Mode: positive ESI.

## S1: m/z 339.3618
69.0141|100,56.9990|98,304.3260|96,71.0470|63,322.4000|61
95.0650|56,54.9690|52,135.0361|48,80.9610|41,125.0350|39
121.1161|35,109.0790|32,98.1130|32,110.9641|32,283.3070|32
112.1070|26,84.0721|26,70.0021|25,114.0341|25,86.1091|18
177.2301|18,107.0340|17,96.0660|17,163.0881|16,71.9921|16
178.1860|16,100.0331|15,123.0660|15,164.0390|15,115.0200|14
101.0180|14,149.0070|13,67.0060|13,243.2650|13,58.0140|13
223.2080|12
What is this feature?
Formula: undetermined. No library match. It comes off at 53.7 min.

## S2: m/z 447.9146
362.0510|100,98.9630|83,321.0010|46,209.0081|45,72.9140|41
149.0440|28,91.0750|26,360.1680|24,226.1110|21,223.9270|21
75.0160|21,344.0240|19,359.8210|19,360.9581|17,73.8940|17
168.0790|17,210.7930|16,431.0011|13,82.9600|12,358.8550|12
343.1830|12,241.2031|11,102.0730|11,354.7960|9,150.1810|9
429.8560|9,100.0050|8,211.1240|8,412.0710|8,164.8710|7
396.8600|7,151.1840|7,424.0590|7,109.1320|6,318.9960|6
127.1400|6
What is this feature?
Formula: undetermined. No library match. It comes off at 53.7 min.

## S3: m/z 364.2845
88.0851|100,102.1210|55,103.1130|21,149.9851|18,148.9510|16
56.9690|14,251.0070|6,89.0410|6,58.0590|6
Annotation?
Ion formula probably C22H38NO3+. This scan alone may not settle the call. Some main peaks are unassigned, so the spectrum may be mixed. It comes off at 53.7 min.

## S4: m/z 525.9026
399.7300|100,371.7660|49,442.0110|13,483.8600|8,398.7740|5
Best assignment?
Reads as inorganic or metal-containing ion. Estimated probability 0.65. It comes off at 53.7 min.

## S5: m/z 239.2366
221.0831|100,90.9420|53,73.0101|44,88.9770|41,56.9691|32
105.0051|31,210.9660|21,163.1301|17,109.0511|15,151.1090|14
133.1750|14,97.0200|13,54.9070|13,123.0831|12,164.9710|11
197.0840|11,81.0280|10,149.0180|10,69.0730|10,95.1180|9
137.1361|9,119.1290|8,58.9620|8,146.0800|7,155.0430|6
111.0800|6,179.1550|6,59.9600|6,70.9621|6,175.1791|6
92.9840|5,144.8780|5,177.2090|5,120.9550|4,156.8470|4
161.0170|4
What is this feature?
Formula: undetermined. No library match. It comes off at 53.7 min.

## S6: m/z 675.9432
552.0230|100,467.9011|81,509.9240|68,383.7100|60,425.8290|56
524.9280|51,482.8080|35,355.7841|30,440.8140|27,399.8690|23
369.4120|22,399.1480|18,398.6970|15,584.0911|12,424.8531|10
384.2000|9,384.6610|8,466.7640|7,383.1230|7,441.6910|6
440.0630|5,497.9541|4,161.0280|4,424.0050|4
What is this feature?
Reads as inorganic or metal-containing ion. Estimated probability 0.65. It comes off at 53.7 min.

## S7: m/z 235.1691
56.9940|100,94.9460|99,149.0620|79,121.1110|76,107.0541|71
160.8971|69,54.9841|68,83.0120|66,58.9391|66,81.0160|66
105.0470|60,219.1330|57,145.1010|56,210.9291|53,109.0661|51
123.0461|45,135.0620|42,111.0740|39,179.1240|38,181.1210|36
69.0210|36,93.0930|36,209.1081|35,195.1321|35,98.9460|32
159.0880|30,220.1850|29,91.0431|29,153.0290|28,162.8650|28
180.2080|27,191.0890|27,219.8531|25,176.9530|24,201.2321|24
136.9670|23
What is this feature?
Ion formula probably C15H23O2+. Some main peaks are unassigned, so the spectrum may be mixed. It comes off at 53.7 min.

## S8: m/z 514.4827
89.0591|100,357.8420|13,443.1470|11,427.6501|11,399.4200|8 C26H55O2+
421.1190|8,356.7680|8,400.7810|7,399.7700|7,121.1080|7
201.9690|6,473.4841|6,406.2401|6,285.2450|6,385.7161|5
453.2190|5,401.9730|5,459.4641|5,103.1230|5,260.0150|4
332.0620|4,355.8170|4,340.2390|4,439.2360|4
What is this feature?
Ion formula probably C31H64NO4+. Estimated probability 0.59. It comes off at 53.7 min.

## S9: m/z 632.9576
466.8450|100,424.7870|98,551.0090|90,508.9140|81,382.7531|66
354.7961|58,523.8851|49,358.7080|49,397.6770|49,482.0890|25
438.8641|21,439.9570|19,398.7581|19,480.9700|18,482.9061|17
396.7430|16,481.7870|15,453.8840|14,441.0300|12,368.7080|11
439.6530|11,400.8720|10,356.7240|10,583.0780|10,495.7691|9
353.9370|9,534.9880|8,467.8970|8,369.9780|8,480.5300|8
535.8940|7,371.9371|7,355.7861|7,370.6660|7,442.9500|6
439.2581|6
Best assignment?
Reads as inorganic or metal-containing ion. Estimated probability 0.65. It comes off at 53.8 min.

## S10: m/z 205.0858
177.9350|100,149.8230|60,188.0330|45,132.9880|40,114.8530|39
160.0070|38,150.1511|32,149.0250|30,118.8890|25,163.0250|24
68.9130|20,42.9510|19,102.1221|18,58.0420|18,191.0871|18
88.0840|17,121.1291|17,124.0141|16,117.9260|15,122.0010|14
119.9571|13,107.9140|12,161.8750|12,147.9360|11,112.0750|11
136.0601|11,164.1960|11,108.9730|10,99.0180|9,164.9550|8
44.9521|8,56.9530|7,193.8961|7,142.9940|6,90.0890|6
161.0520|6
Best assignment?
Formula: undetermined. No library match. It comes off at 53.8 min.

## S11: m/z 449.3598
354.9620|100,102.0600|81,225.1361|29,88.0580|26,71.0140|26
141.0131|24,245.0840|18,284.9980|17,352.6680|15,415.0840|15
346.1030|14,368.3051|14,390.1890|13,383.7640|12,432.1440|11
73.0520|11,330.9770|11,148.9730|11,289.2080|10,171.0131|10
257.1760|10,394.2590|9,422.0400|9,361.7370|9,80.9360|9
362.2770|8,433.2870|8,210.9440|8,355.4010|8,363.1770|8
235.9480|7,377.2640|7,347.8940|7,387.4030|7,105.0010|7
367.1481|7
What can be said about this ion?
Ion formula probably C26H50NaO4+. This ion alone may not settle the call. Some main peaks are unassigned, so the spectrum may be mixed. It comes off at 53.8 min.

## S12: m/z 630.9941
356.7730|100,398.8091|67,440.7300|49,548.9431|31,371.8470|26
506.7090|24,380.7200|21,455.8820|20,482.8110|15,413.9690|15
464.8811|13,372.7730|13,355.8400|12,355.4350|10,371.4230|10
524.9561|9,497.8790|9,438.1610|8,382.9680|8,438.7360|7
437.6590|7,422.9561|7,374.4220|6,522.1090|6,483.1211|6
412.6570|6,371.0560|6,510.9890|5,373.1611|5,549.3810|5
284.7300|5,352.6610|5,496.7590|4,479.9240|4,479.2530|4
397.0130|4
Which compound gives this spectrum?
Reads as inorganic or metal-containing ion. Estimated probability 0.65. It comes off at 53.8 min.

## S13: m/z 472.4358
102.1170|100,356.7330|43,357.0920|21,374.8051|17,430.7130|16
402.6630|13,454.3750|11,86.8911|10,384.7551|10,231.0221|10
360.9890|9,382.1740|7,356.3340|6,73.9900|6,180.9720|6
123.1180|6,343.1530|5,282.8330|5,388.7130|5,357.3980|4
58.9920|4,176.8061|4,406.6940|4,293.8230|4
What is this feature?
Ion formula probably C28H58NO4+. Some main peaks are unassigned, so the spectrum may be mixed. It comes off at 53.8 min.

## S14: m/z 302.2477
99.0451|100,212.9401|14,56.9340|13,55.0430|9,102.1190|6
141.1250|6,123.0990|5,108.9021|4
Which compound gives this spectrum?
Ion formula probably C20H32NO+. Some main peaks are unassigned, so the spectrum may be mixed. It comes off at 53.8 min.

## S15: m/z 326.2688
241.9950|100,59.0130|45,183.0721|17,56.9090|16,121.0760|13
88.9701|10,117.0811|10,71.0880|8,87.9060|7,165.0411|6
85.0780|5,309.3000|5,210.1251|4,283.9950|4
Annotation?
Formula: undetermined. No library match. It comes off at 53.8 min.

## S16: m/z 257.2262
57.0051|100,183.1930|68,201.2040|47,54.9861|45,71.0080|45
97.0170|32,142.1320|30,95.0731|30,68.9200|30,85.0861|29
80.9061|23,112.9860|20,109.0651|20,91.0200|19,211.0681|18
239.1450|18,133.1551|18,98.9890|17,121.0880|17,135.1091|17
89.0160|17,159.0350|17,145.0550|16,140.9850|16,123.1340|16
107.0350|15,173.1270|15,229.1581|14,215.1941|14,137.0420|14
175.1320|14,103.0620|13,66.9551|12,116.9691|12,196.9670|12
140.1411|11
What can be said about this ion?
Formula: undetermined. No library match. It comes off at 53.8 min.

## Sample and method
Sample origin: Homo sapiens
MS platform: Orbitrap Eclipse
Preparation in this study: NIST SRM 1950 plasma lipid extract, capillary nanoLC, nanoelectrospray, Orbitrap Eclipse; data-dependent MS/MS acquired in Orbitrap or linear ion trap.
Sample: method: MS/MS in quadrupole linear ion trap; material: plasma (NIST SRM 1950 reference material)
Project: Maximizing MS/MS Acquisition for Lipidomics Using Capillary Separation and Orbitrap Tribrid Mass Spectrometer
Keywords: lipidomics, nanoLC, tribrid instrument
